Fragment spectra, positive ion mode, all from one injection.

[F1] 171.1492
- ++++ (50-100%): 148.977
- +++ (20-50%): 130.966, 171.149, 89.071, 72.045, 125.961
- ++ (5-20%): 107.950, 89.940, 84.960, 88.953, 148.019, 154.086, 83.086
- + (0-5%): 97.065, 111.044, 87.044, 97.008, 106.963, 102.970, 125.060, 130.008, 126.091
Tentative composition C9H19N2O+. Some main peaks are unassigned, so the spectrum may be mixed. Retention time: 0.9 min.

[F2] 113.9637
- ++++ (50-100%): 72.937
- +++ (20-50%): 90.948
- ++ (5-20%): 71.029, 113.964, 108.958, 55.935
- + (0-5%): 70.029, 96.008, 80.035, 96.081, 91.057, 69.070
Likely iron adduct ion: FeC2H4NO+. Estimated probability 0.97. Retention time: 0.8 min.

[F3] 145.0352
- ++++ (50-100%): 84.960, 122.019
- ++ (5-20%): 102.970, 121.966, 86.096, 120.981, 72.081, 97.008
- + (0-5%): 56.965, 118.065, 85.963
No confident formula. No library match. Retention time: 0.9 min.

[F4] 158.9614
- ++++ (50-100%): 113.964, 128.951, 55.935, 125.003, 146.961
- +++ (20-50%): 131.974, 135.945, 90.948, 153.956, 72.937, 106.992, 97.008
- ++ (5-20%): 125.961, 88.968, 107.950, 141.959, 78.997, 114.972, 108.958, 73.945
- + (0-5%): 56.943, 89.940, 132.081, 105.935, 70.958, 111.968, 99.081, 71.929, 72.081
Likely inorganic or metal-containing ion. Estimated probability 0.80. Retention time: 0.9 min.

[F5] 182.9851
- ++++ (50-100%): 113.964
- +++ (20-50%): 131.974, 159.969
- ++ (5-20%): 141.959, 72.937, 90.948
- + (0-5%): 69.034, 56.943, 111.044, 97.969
Likely inorganic or metal-containing ion. Estimated probability 0.80. Retention time: 0.9 min.

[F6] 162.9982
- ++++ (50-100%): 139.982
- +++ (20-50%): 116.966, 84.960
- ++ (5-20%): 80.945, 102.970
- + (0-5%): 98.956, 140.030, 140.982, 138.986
Likely inorganic or metal-containing ion. Estimated probability 0.80. Retention time: 0.8 min.

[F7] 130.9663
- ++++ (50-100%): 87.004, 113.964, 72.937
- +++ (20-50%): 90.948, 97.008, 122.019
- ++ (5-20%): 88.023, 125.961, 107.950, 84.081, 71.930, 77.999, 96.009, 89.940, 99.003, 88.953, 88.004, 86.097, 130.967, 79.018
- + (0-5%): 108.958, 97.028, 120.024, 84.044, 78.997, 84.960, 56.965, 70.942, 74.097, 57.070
Likely iron adduct ion: FeC2H5NO2+. Estimated probability 0.97. Retention time: 0.9 min.

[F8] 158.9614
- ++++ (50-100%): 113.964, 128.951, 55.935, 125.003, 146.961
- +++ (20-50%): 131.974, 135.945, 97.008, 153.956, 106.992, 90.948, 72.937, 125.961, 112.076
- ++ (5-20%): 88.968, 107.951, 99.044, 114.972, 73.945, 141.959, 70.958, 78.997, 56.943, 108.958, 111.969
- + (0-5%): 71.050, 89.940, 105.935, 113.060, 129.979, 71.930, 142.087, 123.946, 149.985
Likely inorganic or metal-containing ion. Estimated probability 0.80. Retention time: 0.7 min.

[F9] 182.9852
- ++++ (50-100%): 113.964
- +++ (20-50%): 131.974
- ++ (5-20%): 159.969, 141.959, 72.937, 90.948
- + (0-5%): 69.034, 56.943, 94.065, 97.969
Likely inorganic or metal-containing ion. Estimated probability 0.80. Retention time: 0.7 min.

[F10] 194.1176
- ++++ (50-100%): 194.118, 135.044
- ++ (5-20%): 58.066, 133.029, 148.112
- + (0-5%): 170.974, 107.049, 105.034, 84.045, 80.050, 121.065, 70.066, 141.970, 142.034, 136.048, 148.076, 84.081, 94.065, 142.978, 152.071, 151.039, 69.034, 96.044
Likely formula C11H15NO2 ([M+H]+, ion C11H16NO2+). Estimated probability 0.81. Retention time: 0.7 min.
Peak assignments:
194.118 precursor
148.112 C10H14N+ loss of CH2O2
135.044 C8H7O2+ loss of C3H9N
121.065 C8H9O+ loss of C3H7NO
107.049 C7H7O+ loss of C4H9NO
105.034 C7H5O+ loss of C4H11NO
84.045 C4H6NO+
80.050 C5H6N+
70.066 C4H8N+
58.066 C3H8N+

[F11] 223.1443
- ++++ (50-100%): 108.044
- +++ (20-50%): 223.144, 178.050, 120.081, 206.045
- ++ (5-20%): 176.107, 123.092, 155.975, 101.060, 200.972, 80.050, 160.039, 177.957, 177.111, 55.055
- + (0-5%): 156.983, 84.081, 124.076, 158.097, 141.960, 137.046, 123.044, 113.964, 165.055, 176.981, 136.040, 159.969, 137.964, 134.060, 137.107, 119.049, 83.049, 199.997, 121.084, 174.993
Tentative composition C12H19N2O2+. Estimated probability 0.74. Retention time: 0.6 min.
Peak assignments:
223.144 precursor
176.107 C11H14NO+ loss of CH5NO
123.092 C7H11N2+
120.081 C8H10N+
108.044 C6H6NO+
101.060 C5H9O2+
84.081 C5H10N+
80.050 C5H6N+
55.055 C4H7+

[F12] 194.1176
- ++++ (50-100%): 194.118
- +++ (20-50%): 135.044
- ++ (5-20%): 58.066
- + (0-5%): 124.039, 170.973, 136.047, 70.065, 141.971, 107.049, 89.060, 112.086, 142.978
[M]+ of C11H16NO2; best candidate, uncertain: (4-carboxyphenyl)methyl-trimethylazanium, C[N+](C)(C)Cc1ccc(C(=O)O)cc1. Estimated probability 0.56. Retention time: 0.8 min.
Chance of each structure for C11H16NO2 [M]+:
(4-carboxyphenyl)methyl-trimethylazanium, C[N+](C)(C)Cc1ccc(C(=O)O)cc1 0.56
(3-carboxyphenyl)methyl-trimethylazanium, C[N+](C)(C)Cc1cccc(C(=O)O)c1 0.06
not listed 0.38
Peak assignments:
194.118 precursor
135.044 C8H7O2+ loss of C3H9N
124.039 C6H6NO2+ loss of C5H10
107.049 C7H7O+ loss of C4H9NO
70.065 C4H8N+
58.066 C3H8N+

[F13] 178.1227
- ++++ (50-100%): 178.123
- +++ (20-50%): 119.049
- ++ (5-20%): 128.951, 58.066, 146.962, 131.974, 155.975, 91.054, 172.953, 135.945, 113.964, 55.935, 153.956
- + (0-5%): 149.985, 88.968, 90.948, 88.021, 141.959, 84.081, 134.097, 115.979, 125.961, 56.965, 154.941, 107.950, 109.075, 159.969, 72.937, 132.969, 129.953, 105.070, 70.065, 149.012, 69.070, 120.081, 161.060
[M]+ of C11H16NO, probably trimethyl(phenacyl)azanium, C[N+](C)(C)CC(=O)c1ccccc1. Retention time: 0.9 min.

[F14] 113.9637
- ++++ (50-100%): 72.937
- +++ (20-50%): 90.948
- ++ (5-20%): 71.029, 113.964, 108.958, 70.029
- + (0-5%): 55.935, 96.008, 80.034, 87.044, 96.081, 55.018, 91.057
Likely iron adduct ion: FeC2H4NO+. Estimated probability 0.97. Retention time: 0.6 min.

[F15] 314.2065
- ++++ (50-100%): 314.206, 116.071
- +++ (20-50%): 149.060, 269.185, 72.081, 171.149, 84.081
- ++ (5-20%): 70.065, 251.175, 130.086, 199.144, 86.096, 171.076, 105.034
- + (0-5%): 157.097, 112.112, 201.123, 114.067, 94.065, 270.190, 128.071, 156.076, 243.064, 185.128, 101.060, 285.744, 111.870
Likely formula C15H27N3O4 ([M+H]+, ion C15H28N3O4+). This scan alone may not settle the call. Estimated probability 0.85. Retention time: 0.9 min.
Chance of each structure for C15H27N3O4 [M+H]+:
Val-Val-Pro, CC(C)C(N)C(=O)NC(C(=O)N1CCCC1C(=O)O)C(C)C 0.23
not listed 0.77
Peak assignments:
314.206 precursor
269.185 C14H25N2O3+ loss of CH3NO
251.175 C14H23N2O2+ loss of CH5NO2
201.123 C9H17N2O3+
199.144 C10H19N2O2+
185.128 C9H17N2O2+
171.149 C9H19N2O+
171.076 C7H11N2O3+
157.097 C7H13N2O2+
156.076 C6H10N3O2+
149.060 C9H9O2+
130.086 C6H12NO2+
128.071 C6H10NO2+
116.071 C5H10NO2+
114.067 C4H8N3O+
112.112 C7H14N+
105.034 C7H5O+
101.060 C5H9O2+
94.065 C6H8N+
86.096 C5H12N+
84.081 C5H10N+
72.081 C4H10N+
70.065 C4H8N+

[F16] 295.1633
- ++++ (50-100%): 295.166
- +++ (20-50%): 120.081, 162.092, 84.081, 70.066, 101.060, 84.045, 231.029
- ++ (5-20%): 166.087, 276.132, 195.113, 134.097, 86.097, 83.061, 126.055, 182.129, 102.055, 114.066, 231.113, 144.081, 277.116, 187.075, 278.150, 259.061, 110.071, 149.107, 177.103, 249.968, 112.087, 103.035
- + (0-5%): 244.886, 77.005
Likely formula C15H22N2O4 ([M+H]+, ion C15H23N2O4+). This scan alone may not settle the call. Estimated probability 0.71. Retention time: 0.8 min.
Peak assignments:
295.166 precursor
231.113 C13H15N2O2+ loss of C2H8O2
195.113 C10H15N2O2+
187.075 C12H11O2+
177.103 C10H13N2O+
166.087 C9H12NO2+
162.092 C10H12NO+
149.107 C9H13N2+
144.081 C10H10N+
134.097 C9H12N+
126.055 C6H8NO2+
120.081 C8H10N+
102.055 C4H8NO2+
101.060 C5H9O2+
86.097 C5H12N+
84.081 C5H10N+
84.045 C4H6NO+
83.061 C4H7N2+
70.066 C4H8N+

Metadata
Source: Mus musculus
MS platform: Q Exactive
Preparation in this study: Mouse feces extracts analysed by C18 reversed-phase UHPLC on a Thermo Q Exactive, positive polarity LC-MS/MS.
Medium: normal chow diet
Material: feces
Genotype: Fpr1 knockout
Data set: SEED - Fpr1
Repository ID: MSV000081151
